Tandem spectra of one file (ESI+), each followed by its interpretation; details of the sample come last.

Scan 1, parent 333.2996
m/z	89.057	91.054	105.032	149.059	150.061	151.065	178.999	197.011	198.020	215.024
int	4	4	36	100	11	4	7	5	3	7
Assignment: Best ion formula, uncertain: C19H41O4+. This scan alone may not settle the call. RT = 446 s

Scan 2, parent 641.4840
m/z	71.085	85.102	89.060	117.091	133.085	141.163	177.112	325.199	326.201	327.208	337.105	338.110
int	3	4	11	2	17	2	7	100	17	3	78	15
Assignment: Composition C33H69O11+; not identified further. This scan alone may not settle the call. Estimated probability 0.90. RT = 448 s.
Peak assignments: m/z 85.102 C6H13+; m/z 89.060 C4H9O2+; m/z 133.085 C6H13O3+; m/z 177.112 C8H17O4+

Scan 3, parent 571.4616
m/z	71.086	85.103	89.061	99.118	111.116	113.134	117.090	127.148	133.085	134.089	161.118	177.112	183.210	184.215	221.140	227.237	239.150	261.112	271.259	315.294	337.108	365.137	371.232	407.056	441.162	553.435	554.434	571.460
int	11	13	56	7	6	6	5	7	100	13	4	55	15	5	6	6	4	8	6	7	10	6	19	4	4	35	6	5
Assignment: Low-mass fragments fit 127.148 C9H19+, 113.134 C8H17+, 111.116 C8H15+, 99.118 C7H15+, 89.061 C4H9O2+, 85.103 C6H13+, 71.086 C5H11+. No formula scored well. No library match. RT = 450 s

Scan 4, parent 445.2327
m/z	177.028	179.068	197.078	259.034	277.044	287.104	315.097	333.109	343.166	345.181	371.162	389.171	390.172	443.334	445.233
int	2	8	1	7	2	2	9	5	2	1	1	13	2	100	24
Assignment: Best ion formula, uncertain: C20H39NaO7P+. Much of the strong signal is not assigned to this ion. RT = 450 s

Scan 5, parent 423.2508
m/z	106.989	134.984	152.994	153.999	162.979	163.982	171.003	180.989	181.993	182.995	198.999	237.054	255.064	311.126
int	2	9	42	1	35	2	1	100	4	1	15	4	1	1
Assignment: [M+H]+ of C20H39O7P; best candidate, uncertain: dibutyl 2-dibutoxyphosphorylbutanedioate, CCCCOC(=O)CC(C(=O)OCCCC)P(=O)(OCCCC)OCCCC. This scan alone may not settle the call. Estimated probability 0.58. RT = 451 s.
Peak assignments: m/z 134.984 C3H4O4P+; m/z 152.994 C3H6O5P+; m/z 162.979 C4H4O5P+; m/z 180.989 C4H6O6P+; m/z 198.999 C4H8O7P+; m/z 237.054 C8H14O6P+ loss of C12H26O
Possible structures for C20H39O7P [M+H]+ (probability): dibutyl 2-dibutoxyphosphorylbutanedioate, CCCCOC(=O)CC(C(=O)OCCCC)P(=O)(OCCCC)OCCCC: 58%; other: 42%

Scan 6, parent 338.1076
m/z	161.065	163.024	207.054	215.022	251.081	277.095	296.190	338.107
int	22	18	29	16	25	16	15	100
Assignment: Best ion formula, uncertain: C18H18NaO5+. What was isolated is the M+1 isotope of that ion. RT = 454 s

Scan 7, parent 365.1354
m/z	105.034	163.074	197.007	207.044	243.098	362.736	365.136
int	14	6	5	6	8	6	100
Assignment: [M+Na]+ of C20H22O5; a weak lead is Di(propylene glycol) dibenzoate, CC(COCC(C)OC(=O)c1ccccc1)OC(=O)c1ccccc1 or something close to it. This scan alone may not settle the call. Estimated probability 0.59. RT = 455 s.
Peak assignments: m/z 105.034 C7H5O+; m/z 163.074 C8H12NaO2+; m/z 243.098 C13H16NaO3+ loss of C7H6O2; m/z 365.136 C20H22NaO5+ precursor
Possible structures for C20H22O5 [M+Na]+ (probability): Di(propylene glycol) dibenzoate, CC(COCC(C)OC(=O)c1ccccc1)OC(=O)c1ccccc1: 10%; 3-(3-benzoyloxypropoxy)propyl benzoate, O=C(OCCCOCCCOC(=O)c1ccccc1)c1ccccc1: 5%; 2-(2-benzoyloxypropoxy)propyl benzoate, CC(COC(=O)c1ccccc1)OCC(C)OC(=O)c1ccccc1: 4%; [2-(benzoyloxymethyl)-2-(hydroxymethyl)butyl] benzoate, CCC(CO)(COC(=O)c1ccccc1)COC(=O)c1ccccc1: 3%; other: 78%

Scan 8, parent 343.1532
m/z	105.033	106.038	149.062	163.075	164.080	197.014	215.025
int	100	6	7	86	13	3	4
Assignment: [M+H]+ of C20H22O5; best candidate, uncertain: Di(propylene glycol) dibenzoate, CC(COCC(C)OC(=O)c1ccccc1)OC(=O)c1ccccc1. Estimated probability 0.60. RT = 463 s.
Peak assignments: m/z 105.033 C7H5O+; m/z 149.062 C9H9O2+ loss of C11H14O3; m/z 163.075 C10H11O2+ loss of C10H12O3
Possible structures for C20H22O5 [M+H]+ (probability): Di(propylene glycol) dibenzoate, CC(COCC(C)OC(=O)c1ccccc1)OC(=O)c1ccccc1: 60%; 2-(2-benzoyloxypropoxy)propyl benzoate, CC(COC(=O)c1ccccc1)OCC(C)OC(=O)c1ccccc1: 11%; 3-(3-benzoyloxypropoxy)propyl benzoate, O=C(OCCCOCCCOC(=O)c1ccccc1)c1ccccc1: 10%; 2-(1-benzoyloxypropan-2-yloxy)propyl benzoate, CC(COC(=O)c1ccccc1)OC(C)COC(=O)c1ccccc1: 9%; other: 10%

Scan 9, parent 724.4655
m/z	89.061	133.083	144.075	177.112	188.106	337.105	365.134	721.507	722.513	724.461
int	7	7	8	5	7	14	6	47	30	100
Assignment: Low-mass fragments fit 144.075 C5H10N3O2+, 89.061 C4H9O2+. No formula scored well. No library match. RT = 464 s

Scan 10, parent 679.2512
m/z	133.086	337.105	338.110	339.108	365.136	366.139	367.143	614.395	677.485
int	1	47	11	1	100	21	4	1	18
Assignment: Ranked ion formulas (unconfirmed): C40H39O10+ (85% of fragment height). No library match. RT = 467 s

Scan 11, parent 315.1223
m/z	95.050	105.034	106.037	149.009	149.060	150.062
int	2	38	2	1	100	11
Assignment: [M+H]+ of C18H18O5; probably Diethylene glycol dibenzoate, O=C(OCCOCCOC(=O)c1ccccc1)c1ccccc1 or a near isomer. Estimated probability 0.89. RT = 470 s.
Peak assignments: m/z 105.034 C7H5O+; m/z 149.060 C9H9O2+ loss of C9H10O3
Possible structures for C18H18O5 [M+H]+ (probability): Diethylene glycol dibenzoate, O=C(OCCOCCOC(=O)c1ccccc1)c1ccccc1: 42%; other: 58%

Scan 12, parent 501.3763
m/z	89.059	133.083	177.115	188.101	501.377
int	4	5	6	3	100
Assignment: Best ion formula, uncertain: C26H54NaO7+. Another ion of the same compound would help confirm this. RT = 473 s

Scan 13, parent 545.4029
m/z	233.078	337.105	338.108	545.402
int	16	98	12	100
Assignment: Best ion formula, uncertain: C28H58NaO8+. Another ion of the same compound would help confirm this. RT = 474 s

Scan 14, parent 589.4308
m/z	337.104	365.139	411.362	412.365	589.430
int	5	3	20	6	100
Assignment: [M+Na]+ of C30H62O9; a weak lead is CCCCCCCCCCCCCCOCCOCCOCCOCCOCCOCCOCCOCCO or something close to it. Another ion of the same compound would help confirm this. Estimated probability 0.63. RT = 479 s

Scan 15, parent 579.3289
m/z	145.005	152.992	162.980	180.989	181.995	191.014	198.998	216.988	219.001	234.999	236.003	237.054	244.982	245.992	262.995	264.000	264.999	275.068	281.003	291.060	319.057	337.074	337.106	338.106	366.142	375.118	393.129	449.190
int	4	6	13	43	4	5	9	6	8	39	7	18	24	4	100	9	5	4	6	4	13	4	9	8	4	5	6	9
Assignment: Best ion formula, uncertain: C28H52O10P+. Estimated probability 0.67. RT = 495 s.
Peak assignments: m/z 162.980 C4H4O5P+; m/z 180.989 C4H6O6P+; m/z 216.988 C7H6O6P+; m/z 234.999 C7H8O7P+; m/z 337.106 C13H22O8P+; m/z 393.129 C16H26O9P+ loss of C12H26O; m/z 449.190 C20H34O9P+ loss of C8H18O

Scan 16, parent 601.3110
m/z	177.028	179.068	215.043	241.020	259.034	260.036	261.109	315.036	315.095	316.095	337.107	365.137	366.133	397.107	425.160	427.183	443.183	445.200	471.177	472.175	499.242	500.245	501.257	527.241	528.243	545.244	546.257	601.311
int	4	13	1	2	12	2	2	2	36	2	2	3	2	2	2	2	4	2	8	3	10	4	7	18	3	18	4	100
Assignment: Ion C28H51NaO10P+, likely [M+Na]+ of C28H51O10P; structure open. Estimated probability 0.83. RT = 496 s.
Peak assignments: m/z 177.028 C4H11NaO4P+; m/z 179.068 C8H12NaO3+; m/z 427.183 C19H33NaO7P+ loss of C9H18O3; m/z 443.183 C19H33NaO8P+ loss of C9H18O2; m/z 471.177 C20H33NaO9P+ loss of C8H18O; m/z 527.241 C24H41NaO9P+ loss of C4H10O; m/z 545.244 C24H43NaO10P+ loss of C4H8; m/z 601.311 C28H51NaO10P+ precursor

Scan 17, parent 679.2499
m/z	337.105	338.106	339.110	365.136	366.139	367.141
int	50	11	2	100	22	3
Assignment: Ranked ion formulas (unconfirmed): C29H43O18+ (100% of fragment height). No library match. RT = 499 s

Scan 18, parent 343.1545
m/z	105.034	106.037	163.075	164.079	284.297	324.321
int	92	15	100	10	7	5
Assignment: [M+H]+ of C20H22O5; best candidate, uncertain: Di(propylene glycol) dibenzoate, CC(COCC(C)OC(=O)c1ccccc1)OC(=O)c1ccccc1. Likely class: Benzene and substituted derivatives. Estimated probability 0.61. RT = 510 s.
Peak assignments: m/z 105.034 C7H5O+; m/z 163.075 C10H11O2+ loss of C10H12O3
Possible structures for C20H22O5 [M+H]+ (probability): Di(propylene glycol) dibenzoate, CC(COCC(C)OC(=O)c1ccccc1)OC(=O)c1ccccc1: 61%; 2-(2-benzoyloxypropoxy)propyl benzoate, CC(COC(=O)c1ccccc1)OCC(C)OC(=O)c1ccccc1: 11%; 3-(3-benzoyloxypropoxy)propyl benzoate, O=C(OCCCOCCCOC(=O)c1ccccc1)c1ccccc1: 10%; 2-(1-benzoyloxypropan-2-yloxy)propyl benzoate, CC(COC(=O)c1ccccc1)OC(C)COC(=O)c1ccccc1: 9%; other: 9%

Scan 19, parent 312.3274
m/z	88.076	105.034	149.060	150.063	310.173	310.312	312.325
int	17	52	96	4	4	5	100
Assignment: Composition C20H42NO+; not identified further. This scan alone may not settle the call. RT = 533 s

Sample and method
Sample origin: Homo sapiens
Mass spectrometer: maXis
Preparation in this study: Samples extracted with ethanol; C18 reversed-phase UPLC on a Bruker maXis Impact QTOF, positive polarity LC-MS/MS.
Clinical group: healthy late preterm infant
Material: feces
Method: C18 RP-UPLC maXis Impact positive mode
